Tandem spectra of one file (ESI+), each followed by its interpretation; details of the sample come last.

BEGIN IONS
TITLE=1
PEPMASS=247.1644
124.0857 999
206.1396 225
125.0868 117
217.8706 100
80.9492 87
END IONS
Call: Tentative composition C12H19N6+. A better scan would help confirm this. Estimated probability 0.87. Elutes at 872 s.
Assigned peaks: 206.1396 C10H16N5+ loss of C2H3N; 124.0857 C6H10N3+

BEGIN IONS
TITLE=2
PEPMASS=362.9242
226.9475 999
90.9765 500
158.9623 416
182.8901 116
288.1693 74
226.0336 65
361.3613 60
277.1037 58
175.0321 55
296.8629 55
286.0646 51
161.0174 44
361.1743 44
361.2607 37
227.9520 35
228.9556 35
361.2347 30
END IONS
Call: Reads as inorganic or metal-containing ion. Estimated probability 0.80. Elutes at 873 s.

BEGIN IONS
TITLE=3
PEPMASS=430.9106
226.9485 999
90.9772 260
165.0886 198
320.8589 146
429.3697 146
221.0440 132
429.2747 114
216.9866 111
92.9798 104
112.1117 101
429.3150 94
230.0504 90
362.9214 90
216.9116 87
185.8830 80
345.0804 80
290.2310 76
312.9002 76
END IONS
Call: Reads as inorganic or metal-containing ion. A better scan would help confirm this. Estimated probability 0.74. Elutes at 867 s.

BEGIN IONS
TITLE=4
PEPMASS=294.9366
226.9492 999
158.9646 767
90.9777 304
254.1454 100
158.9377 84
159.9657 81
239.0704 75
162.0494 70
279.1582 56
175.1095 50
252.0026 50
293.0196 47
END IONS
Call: Probably not a sample metabolite as such: salt cluster ion, C4O4F6Na3+. Estimated probability 0.97. Elutes at 872 s.

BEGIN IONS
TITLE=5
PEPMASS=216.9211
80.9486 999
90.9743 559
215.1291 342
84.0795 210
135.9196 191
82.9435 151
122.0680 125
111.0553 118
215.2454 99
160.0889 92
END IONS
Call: Probably not a sample metabolite as such: salt cluster ion, C2O2ClF3Na3+. A better scan would help confirm this. Estimated probability 0.95. Elutes at 871 s.

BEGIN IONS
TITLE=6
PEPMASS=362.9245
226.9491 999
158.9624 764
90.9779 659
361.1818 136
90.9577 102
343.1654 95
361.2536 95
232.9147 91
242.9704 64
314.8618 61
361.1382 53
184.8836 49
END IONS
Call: Reads as inorganic or metal-containing ion. Estimated probability 0.80. Elutes at 871 s.

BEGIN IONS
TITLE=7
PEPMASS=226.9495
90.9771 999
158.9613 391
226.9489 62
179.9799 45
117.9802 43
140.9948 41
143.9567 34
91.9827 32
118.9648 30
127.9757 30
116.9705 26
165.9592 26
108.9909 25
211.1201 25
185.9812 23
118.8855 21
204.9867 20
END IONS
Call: Probably not a sample metabolite as such: salt cluster ion, C3HO4F3Na3+. A better scan would help confirm this. Estimated probability 0.93. Elutes at 871 s.

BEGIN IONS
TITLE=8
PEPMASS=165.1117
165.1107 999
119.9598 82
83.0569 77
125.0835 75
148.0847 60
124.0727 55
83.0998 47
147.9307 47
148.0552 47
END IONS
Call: Tentative composition C7H17O4+. Elutes at 872 s.

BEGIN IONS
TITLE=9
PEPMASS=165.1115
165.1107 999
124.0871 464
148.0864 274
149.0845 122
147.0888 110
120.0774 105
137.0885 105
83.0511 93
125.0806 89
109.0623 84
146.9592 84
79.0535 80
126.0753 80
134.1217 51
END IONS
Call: Tentative composition C6H14N4Na+. A better scan would help confirm this. Elutes at 874 s.

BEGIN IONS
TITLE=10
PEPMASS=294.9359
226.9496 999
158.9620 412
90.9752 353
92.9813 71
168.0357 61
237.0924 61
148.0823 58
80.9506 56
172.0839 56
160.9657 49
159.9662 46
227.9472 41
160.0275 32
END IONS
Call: Probably not a sample metabolite as such: salt cluster ion, C4O4F6Na3+. Estimated probability 0.97. Elutes at 871 s.

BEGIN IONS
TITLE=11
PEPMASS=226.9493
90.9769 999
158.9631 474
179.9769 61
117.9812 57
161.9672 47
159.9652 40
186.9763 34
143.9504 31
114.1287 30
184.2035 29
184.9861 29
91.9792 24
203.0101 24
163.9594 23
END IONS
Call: Probably not a sample metabolite as such: salt cluster ion, C3HO4F3Na3+. A better scan would help confirm this. Estimated probability 0.93. Elutes at 874 s.

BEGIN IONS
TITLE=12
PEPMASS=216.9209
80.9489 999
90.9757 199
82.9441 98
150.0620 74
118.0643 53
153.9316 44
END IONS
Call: Probably not a sample metabolite as such: salt cluster ion, C2O2ClF3Na3+. Estimated probability 0.97. Elutes at 871 s.

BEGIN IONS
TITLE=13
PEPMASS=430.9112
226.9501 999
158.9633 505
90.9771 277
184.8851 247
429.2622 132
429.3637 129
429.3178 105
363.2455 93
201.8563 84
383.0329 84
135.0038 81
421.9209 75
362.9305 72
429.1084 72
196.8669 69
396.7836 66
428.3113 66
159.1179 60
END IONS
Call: Reads as inorganic or metal-containing ion. A better scan would help confirm this. Estimated probability 0.76. Elutes at 870 s.

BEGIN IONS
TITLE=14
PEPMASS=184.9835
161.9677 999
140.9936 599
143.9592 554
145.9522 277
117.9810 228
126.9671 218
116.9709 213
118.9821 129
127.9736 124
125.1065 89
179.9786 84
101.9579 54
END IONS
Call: Reads as inorganic or metal-containing ion. Estimated probability 0.80. Elutes at 866 s.

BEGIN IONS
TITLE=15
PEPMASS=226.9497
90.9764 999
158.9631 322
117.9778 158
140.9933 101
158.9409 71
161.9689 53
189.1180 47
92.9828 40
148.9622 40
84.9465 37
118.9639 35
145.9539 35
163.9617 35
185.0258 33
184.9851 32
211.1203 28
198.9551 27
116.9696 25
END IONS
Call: Probably not a sample metabolite as such: salt cluster ion, C3HO4F3Na3+. A better scan would help confirm this. Estimated probability 0.95. Elutes at 870 s.

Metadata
Sample origin: Mus musculus
Instrument: maXis
Study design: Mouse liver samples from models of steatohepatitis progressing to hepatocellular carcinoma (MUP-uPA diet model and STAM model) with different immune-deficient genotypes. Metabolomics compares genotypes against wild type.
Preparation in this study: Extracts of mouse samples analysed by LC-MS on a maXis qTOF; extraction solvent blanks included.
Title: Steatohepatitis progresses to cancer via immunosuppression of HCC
